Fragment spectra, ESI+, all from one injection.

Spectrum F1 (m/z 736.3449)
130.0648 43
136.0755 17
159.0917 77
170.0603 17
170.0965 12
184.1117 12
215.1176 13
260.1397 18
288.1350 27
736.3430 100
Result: Formula candidates: C27H54N5O18+ (96% of fragment height). Fragments with one fitting formula: 170.0965 C12H12N+, 159.0917 C10H11N2+, 136.0755 C8H10NO+, 130.0648 C9H8N+. Possible markers: 159.0917 (tryptophan immonium), 136.0755 (tyrosine immonium), 130.0648 (indole methylene). tR 8.9 min.

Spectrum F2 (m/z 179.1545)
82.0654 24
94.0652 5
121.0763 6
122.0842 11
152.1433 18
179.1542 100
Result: Assigned ions: 152.1433 C10H18N+, 121.0763 C7H9N2+, 94.0652 C6H8N+, 82.0654 C5H8N+. C11H19N2+; most likely C11H18N2 as [M+H]+. No structure assigned. tR 7.6 min.
Possible structures for C11H18N2 [M+H]+ (probability): Cc1cnc(C)c(CCC(C)C)n1, p=0.38 | 2,5-Dimethyl-3-(2-methylbutyl)pyrazine, CCC(C)Cc1nc(C)cnc1C, p=0.12 | 2,3-dimethyl-5-(2-methylbutyl)pyrazine, CCC(C)Cc1cnc(C)c(C)n1, p=0.10 | other, p=0.40

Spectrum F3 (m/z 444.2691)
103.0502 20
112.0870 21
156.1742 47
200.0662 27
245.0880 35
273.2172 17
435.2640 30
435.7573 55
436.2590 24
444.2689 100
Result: Fragments with one fitting formula: 156.1742 C10H22N+, 112.0870 C5H10N3+, 103.0502 C3H7N2O2+. tR 8.0 min.

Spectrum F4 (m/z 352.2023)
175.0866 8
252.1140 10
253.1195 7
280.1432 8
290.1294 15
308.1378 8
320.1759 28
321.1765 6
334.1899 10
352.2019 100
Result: Main product ions: 320.1759 C20H22N3O+, 290.1294 C18H16N3O+, 175.0866 C10H11N2O+. Ion formula probably C21H26N3O2+. tR 9.1 min.

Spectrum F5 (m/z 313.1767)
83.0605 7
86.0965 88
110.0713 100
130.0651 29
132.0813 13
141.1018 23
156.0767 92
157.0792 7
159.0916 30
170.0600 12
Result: Fragments with one fitting formula: 141.1018 C7H13N2O+, 110.0713 C5H8N3+, 86.0965 C5H12N+, 83.0605 C4H7N2+. Possible markers: 110.0713 (histidine immonium), 86.0965 (leucine or isoleucine immonium). tR 6.3 min.

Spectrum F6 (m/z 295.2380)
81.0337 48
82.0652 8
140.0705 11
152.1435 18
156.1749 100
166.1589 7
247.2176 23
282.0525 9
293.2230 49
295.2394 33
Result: Assigned ions: 156.1749 C10H22N+, 81.0337 C5H5O+. Ion formula probably C17H31N2O2+. tR 9.7 min.

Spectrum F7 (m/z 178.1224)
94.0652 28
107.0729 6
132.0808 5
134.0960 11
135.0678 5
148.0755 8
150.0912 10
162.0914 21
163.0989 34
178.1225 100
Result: Fragments: 162.0914 C10H12NO+, 150.0912 C9H12NO+, 134.0960 C9H12N+, 94.0652 C6H8N+. C11H16NO+; most likely C11H15NO as [M+H]+. No structure assigned. tR 9.1 min.

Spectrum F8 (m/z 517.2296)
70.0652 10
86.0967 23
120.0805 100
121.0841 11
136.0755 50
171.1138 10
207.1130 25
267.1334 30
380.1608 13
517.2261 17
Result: Main product ions: 380.1608 C21H22N3O4+, 267.1334 C13H19N2O4+, 207.1130 C11H15N2O2+, 136.0755 C8H10NO+, 120.0805 C8H10N+, 86.0967 C5H12N+. C25H33N4O8+; most likely C25H32N4O8 as [M+H]+. No structure assigned. Likely class: Polypeptides. tR 5.2 min.
Possible structures for C25H32N4O8 [M+H]+ (probability): CC(O)C(NC(=O)C(Cc1ccccc1)NC(=O)C(Cc1ccc(O)cc1)NC(=O)C(N)CO)C(=O)O (in silico), p=0.07 | CC(O)C(NC(=O)C(Cc1ccccc1)NC(=O)C(CO)NC(=O)C(N)Cc1ccc(O)cc1)C(=O)O (in silico), p=0.05 | other, p=0.88

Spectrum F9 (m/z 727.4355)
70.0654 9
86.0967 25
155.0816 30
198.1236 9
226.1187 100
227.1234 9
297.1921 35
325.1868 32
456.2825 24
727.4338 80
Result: Fragments with one fitting formula: 155.0816 C7H11N2O2+, 86.0967 C5H12N+, 70.0654 C4H8N+. Possible markers: 86.0967 (leucine or isoleucine immonium). tR 6.6 min.

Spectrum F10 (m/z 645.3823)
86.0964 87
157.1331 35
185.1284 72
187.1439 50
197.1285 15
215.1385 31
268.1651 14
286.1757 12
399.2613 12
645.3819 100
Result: Fragments with one fitting formula: 157.1331 C8H17N2O+, 86.0964 C5H12N+. Possible markers: 86.0964 (leucine or isoleucine immonium). tR 6.4 min.

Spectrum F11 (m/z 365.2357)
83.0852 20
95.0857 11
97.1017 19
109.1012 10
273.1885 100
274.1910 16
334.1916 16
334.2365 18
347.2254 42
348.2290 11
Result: Formula candidates: C18H37O5S+ (59% of fragment height). Neutral losses: H2O to 347.2254. Fragments with one fitting formula: 109.1012 C8H13+, 95.0857 C7H11+, 83.0852 C6H11+. tR 9.7 min.

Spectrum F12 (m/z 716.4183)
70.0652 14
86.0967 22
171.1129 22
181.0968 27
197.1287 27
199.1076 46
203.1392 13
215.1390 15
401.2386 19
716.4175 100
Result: Formula candidates: C32H58N7O11+ (92% of fragment height). Fragments with one fitting formula: 171.1129 C8H15N2O2+, 86.0967 C5H12N+, 70.0652 C4H8N+. Possible markers: 86.0967 (leucine or isoleucine immonium), 70.0652 (proline immonium). tR 5.7 min.

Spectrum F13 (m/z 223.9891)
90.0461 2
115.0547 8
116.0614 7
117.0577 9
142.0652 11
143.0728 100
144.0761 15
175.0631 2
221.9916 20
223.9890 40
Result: No confident match or formula. tR 5.1 min.

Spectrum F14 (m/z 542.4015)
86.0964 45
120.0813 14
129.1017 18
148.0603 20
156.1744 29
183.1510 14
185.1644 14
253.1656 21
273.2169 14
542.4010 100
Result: Main product ions: 156.1744 C10H22N+, 86.0964 C5H12N+. Ion formula probably C26H52N7O5+. tR 7.5 min.

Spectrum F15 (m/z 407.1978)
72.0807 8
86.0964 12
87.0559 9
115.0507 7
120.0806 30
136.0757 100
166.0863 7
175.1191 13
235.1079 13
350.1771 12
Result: Fragments with one fitting formula: 166.0863 C9H12NO2+, 136.0757 C8H10NO+, 120.0806 C8H10N+, 86.0964 C5H12N+, 72.0807 C4H10N+. Possible markers: 136.0757 (tyrosine immonium), 120.0806 (phenylalanine immonium). tR 5.4 min.

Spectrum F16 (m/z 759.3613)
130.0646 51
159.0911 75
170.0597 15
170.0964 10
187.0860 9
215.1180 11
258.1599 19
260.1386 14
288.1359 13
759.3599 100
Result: Fragments with one fitting formula: 170.0964 C12H12N+, 159.0911 C10H11N2+, 130.0646 C9H8N+. Possible markers: 159.0911 (tryptophan immonium), 130.0646 (indole methylene). tR 9.8 min.

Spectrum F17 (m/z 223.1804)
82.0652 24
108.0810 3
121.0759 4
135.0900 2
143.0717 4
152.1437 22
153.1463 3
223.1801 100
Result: Assigned ions: 152.1437 C10H18N+, 82.0652 C5H8N+. C13H23N2O+; most likely C13H22N2O as [M+H]+. No structure assigned. tR 7.5 min.

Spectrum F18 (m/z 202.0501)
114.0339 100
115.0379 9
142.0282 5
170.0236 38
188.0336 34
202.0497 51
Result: Ion formula probably C11H8NO3+. tR 7.2 min.
Possible structures for C11H7NO3 [M+H]+ (probability): methyl 5-(2-cyanoethynyl)-2-hydroxybenzoate, COC(=O)c1cc(C#CC#N)ccc1O, p=0.07 | methyl 3-cyano-1-benzofuran-5-carboxylate, COC(=O)c1ccc2occ(C#N)c2c1, p=0.03 | methyl 2-cyano-1-benzofuran-6-carboxylate, COC(=O)c1ccc2cc(C#N)oc2c1, p=0.03 | other, p=0.87

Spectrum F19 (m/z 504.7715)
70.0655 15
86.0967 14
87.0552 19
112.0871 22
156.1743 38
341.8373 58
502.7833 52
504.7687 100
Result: Fragments with one fitting formula: 156.1743 C10H22N+, 112.0871 C5H10N3+, 87.0552 C3H7N2O+, 86.0967 C5H12N+, 70.0655 C4H8N+. Possible markers: 86.0967 (leucine or isoleucine immonium), 70.0655 (proline immonium). tR 8.5 min.

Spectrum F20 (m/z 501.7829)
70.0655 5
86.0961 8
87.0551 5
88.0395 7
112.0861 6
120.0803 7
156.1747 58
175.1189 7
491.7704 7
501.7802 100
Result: Fragments with one fitting formula: 156.1747 C10H22N+, 120.0803 C8H10N+, 88.0395 C3H6NO2+, 86.0961 C5H12N+, 70.0655 C4H8N+. tR 7.5 min.

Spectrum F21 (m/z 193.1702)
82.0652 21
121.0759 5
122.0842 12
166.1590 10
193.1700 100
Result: Ion formula probably C12H21N2+. tR 8.5 min.

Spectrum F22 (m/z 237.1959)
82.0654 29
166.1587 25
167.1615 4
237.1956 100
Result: Main product ions: 166.1587 C11H20N+, 82.0654 C5H8N+. C14H25N2O+; most likely C14H24N2O as [M+H]+. No structure assigned. tR 8.3 min.

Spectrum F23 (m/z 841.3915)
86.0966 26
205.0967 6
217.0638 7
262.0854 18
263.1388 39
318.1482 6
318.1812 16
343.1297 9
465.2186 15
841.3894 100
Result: Fragments with one fitting formula: 86.0966 C5H12N+. Possible markers: 86.0966 (leucine or isoleucine immonium). tR 7.3 min.

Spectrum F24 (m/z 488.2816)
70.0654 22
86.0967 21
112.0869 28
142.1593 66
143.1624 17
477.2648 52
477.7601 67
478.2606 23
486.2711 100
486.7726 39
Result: Fragments with one fitting formula: 142.1593 C9H20N+, 112.0869 C5H10N3+, 86.0967 C5H12N+, 70.0654 C4H8N+. Possible markers: 86.0967 (leucine or isoleucine immonium), 70.0654 (proline immonium). tR 7.3 min.

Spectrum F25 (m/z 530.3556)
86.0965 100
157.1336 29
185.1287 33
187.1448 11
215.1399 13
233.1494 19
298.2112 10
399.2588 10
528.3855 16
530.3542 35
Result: Peaks explained: 185.1287 C9H17N2O2+, 86.0965 C5H12N+. C25H48N5O7+; most likely C25H47N5O7 as [M+H]+. No structure assigned. Likely class: Carboxylic acids and derivatives. tR 6.9 min.

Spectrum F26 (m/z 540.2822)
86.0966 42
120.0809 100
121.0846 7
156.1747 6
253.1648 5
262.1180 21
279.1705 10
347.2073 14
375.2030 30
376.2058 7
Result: Formula candidates: C31H39N3NaO4+ (100% of fragment height). Fragments with one fitting formula: 156.1747 C10H22N+, 120.0809 C8H10N+, 86.0966 C5H12N+. Possible markers: 120.0809 (phenylalanine immonium), 86.0966 (leucine or isoleucine immonium). tR 7.4 min.

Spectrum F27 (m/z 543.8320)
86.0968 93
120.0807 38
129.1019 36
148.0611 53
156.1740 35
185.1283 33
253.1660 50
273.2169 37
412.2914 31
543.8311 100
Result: Fragments with one fitting formula: 129.1019 C6H13N2O+, 120.0807 C8H10N+, 86.0968 C5H12N+. Possible markers: 120.0807 (phenylalanine immonium), 86.0968 (leucine or isoleucine immonium). tR 7.5 min.

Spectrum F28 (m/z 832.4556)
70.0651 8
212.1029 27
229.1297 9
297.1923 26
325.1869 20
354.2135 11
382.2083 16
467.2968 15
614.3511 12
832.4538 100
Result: Fragments with one fitting formula: 70.0651 C4H8N+. Possible markers: 70.0651 (proline immonium). tR 7.0 min.

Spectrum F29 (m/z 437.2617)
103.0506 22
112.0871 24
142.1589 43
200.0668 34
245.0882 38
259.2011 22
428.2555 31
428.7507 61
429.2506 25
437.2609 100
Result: Fragments with one fitting formula: 142.1589 C9H20N+, 112.0871 C5H10N3+, 103.0506 C3H7N2O2+. tR 7.4 min.

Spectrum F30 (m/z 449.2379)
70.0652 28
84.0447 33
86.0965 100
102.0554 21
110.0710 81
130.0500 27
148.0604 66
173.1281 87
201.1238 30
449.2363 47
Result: C22H33N4O6+; most likely C22H32N4O6 as [M+H]+. No structure assigned. A better scan would help confirm this. tR 5.3 min.

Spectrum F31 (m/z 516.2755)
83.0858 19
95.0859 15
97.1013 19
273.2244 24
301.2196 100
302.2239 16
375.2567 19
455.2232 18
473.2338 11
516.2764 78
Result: Neutral losses: C2H8NO4P to 375.2567. Fragments with one fitting formula: 97.1013 C7H13+, 95.0859 C7H11+, 83.0858 C6H11+. tR 9.5 min.

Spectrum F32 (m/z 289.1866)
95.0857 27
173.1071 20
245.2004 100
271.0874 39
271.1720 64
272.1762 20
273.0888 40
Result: No confident match or formula. tR 9.4 min.

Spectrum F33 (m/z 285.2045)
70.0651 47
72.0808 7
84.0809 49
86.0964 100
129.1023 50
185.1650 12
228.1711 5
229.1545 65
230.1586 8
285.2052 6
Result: Fragments with one fitting formula: 86.0964 C5H12N+, 84.0809 C5H10N+, 72.0808 C4H10N+, 70.0651 C4H8N+. Possible markers: 86.0964 (leucine or isoleucine immonium), 84.0809 (lysine or pipecolate immonium), 70.0651 (proline immonium). tR 4.8 min.

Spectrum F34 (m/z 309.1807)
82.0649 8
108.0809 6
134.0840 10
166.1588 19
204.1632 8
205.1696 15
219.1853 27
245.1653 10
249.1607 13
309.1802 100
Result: Formula candidates: C16H25N2O4+ (78% of fragment height). The first would be C16H24N2O4 as [M+H]+. Assuming C16H25N2O4+: assigned ions: 245.1653 C15H21N2O+, 219.1853 C14H23N2+, 205.1696 C13H21N2+, 166.1588 C11H20N+, 108.0809 C7H10N+, 82.0649 C5H8N+. Neutral losses: C2H4O2 to 249.1607, CH2O2 + H2O to 245.1653. tR 8.5 min.

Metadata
Organism: Pseudoalteromonas
Mass spectrometer: impact II
Extract: dried (lyophilized) material
Material: bacterial culture from coral isolate
